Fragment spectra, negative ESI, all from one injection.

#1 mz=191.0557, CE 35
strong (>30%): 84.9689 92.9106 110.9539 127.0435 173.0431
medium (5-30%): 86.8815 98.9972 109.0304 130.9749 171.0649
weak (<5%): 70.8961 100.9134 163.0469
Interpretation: Ion formula probably C7H11O6-. Some main peaks are unassigned, so the spectrum may be mixed. Observed at 4762 s.

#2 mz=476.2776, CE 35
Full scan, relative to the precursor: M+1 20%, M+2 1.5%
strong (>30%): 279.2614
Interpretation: The ion is C23H43NO7P-. This scan alone may not settle the call. Observed at 4776 s.

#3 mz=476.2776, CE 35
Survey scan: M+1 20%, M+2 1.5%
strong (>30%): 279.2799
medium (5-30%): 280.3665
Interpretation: The ion is C23H43NO7P-. This scan alone may not settle the call. Observed at 4777 s.

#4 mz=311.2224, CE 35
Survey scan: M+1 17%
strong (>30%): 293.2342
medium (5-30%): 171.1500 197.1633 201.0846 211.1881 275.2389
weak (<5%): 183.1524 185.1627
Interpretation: Ion formula probably C18H31O4-. Some main peaks are unassigned, so the spectrum may be mixed. Observed at 4777 s.

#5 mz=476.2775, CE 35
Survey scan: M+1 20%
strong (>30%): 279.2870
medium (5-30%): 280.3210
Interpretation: The ion is C23H43NO7P-. This scan alone may not settle the call. Some main peaks are unassigned, so the spectrum may be mixed. Observed at 4781 s.

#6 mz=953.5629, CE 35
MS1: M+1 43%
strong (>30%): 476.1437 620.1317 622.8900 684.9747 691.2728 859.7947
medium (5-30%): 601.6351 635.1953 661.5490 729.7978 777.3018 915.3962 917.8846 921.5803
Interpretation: Ion formula probably C46H87N2O14P2-. This ion alone may not settle the call. Some main peaks are unassigned, so the spectrum may be mixed. Observed at 4787 s.

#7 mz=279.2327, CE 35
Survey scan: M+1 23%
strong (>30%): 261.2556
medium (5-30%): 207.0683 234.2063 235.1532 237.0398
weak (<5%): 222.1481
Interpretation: Ion formula probably C18H31O2-. Some main peaks are unassigned, so the spectrum may be mixed. Observed at 4790 s.

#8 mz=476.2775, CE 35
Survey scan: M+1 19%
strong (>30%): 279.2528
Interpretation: Ion formula probably C23H43NO7P-. This scan alone may not settle the call. Observed at 4797 s.

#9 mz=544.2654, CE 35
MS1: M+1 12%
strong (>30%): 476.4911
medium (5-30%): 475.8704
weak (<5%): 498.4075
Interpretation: Ion formula probably C24H44NNaO9P-. This ion alone may not settle the call. Some main peaks are unassigned, so the spectrum may be mixed. Observed at 4798 s.

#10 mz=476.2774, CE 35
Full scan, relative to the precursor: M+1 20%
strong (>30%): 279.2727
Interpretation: Ion formula probably C23H43NO7P-. This scan alone may not settle the call. Observed at 4799 s.

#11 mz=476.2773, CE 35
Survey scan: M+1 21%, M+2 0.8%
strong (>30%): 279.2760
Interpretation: Ion formula probably C23H43NO7P-. This scan alone may not settle the call. Observed at 4802 s.

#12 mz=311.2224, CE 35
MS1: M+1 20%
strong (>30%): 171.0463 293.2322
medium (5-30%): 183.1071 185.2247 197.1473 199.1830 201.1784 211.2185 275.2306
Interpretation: Ion formula probably C18H31O4-. Some main peaks are unassigned, so the spectrum may be mixed. Observed at 4804 s.

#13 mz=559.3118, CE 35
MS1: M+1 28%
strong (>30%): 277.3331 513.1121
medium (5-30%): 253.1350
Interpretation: Ion formula probably C28H47O11-. This scan alone may not settle the call. Some main peaks are unassigned, so the spectrum may be mixed. Observed at 4817 s.

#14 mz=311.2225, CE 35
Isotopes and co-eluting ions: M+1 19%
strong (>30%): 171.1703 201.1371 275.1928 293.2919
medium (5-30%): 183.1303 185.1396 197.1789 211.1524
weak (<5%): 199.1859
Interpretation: Ion formula probably C18H31O4-. Some main peaks are unassigned, so the spectrum may be mixed. Observed at 4825 s.

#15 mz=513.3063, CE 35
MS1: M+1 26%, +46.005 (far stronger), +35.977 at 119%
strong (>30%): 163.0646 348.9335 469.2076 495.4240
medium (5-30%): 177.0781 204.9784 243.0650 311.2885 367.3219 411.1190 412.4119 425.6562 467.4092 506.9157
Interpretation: Ion formula probably C27H45O9-. This ion alone may not settle the call. Some main peaks are unassigned, so the spectrum may be mixed. Observed at 4826 s.

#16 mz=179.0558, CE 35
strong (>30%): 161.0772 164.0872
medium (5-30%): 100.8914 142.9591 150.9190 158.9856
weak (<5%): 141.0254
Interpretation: Ion formula probably C6H11O6-. This ion alone may not settle the call. Some main peaks are unassigned, so the spectrum may be mixed. The spectrum may be mixed. Observed at 4862 s.

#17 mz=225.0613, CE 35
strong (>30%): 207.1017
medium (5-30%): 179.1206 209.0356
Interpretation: Ion formula probably C7H13O8-. This scan alone may not settle the call. Some main peaks are unassigned, so the spectrum may be mixed. The spectrum may be mixed. Observed at 4868 s.

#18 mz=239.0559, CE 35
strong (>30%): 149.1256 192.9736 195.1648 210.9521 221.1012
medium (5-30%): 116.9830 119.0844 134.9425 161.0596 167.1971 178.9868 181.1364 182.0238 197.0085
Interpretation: Ion formula probably C11H11O6-. This scan alone may not settle the call. Some main peaks are unassigned, so the spectrum may be mixed. Observed at 4878 s.

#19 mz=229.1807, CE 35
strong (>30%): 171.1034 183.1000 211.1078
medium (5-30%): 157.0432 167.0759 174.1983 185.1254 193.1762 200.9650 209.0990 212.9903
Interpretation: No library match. No confident formula. The spectrum may be mixed. Observed at 4881 s.

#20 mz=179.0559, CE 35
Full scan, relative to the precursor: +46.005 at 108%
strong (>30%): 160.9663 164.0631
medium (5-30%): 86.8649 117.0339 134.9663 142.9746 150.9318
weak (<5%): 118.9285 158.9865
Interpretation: Ion formula probably C6H11O6-. Some main peaks are unassigned, so the spectrum may be mixed. Observed at 4886 s.

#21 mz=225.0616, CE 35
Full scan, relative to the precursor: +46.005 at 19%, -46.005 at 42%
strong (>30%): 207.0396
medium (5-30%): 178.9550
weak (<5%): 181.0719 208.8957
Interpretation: Ion formula probably C7H13O8-. This ion alone may not settle the call. Some main peaks are unassigned, so the spectrum may be mixed. Observed at 4888 s.

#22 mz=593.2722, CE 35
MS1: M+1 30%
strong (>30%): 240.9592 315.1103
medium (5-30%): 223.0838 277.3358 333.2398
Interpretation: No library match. Candidate ion formulas, none certain: C30H45N2O6S2-, score 0.12. Observed at 4951 s.

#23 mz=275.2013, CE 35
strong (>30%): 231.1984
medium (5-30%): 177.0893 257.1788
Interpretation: Ion formula probably C18H27O2-. Some main peaks are unassigned, so the spectrum may be mixed. Observed at 4995 s.

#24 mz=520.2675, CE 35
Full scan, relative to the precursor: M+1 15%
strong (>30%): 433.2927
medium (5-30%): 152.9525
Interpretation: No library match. Candidate ion formulas, none certain: C32H39FNO2S-, score 0.11. Observed at 5014 s.

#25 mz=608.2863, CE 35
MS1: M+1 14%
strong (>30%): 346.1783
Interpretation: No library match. Candidate ion formulas, none certain: C27H47NO12P-, score 0.23. Observed at 5018 s.

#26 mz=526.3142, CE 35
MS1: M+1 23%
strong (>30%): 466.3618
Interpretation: Ion formula probably C24H49NO9P-. This scan alone may not settle the call. Some main peaks are unassigned, so the spectrum may be mixed. Observed at 5020 s.

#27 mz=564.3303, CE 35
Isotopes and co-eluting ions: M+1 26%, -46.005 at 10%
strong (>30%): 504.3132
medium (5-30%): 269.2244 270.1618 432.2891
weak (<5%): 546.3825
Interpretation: Ion formula probably C27H51NO9P-. This scan alone may not settle the call. Observed at 5025 s.

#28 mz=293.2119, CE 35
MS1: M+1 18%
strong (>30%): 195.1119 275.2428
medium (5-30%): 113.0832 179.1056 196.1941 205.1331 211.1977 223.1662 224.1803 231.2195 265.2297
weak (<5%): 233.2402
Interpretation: Ion formula probably C18H29O3-. Some main peaks are unassigned, so the spectrum may be mixed. Observed at 5030 s.

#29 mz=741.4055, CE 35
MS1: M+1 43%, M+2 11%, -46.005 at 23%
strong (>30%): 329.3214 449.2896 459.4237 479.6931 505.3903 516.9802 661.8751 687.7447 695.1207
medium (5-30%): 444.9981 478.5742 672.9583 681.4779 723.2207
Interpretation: Ion formula probably C38H61O14-. Some main peaks are unassigned, so the spectrum may be mixed. Observed at 5036 s.

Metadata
Listed for the study as a whole: Petroselinum crispum, blank sample
MS platform: LTQ-FT (Thermo Fisher Scientific)
Run details: cultivar: Paramount; tissue: shoot; treatment: cultivation shelf grown; organism: Petroselinum crispum
Data set: LC-MS analysis of parsley
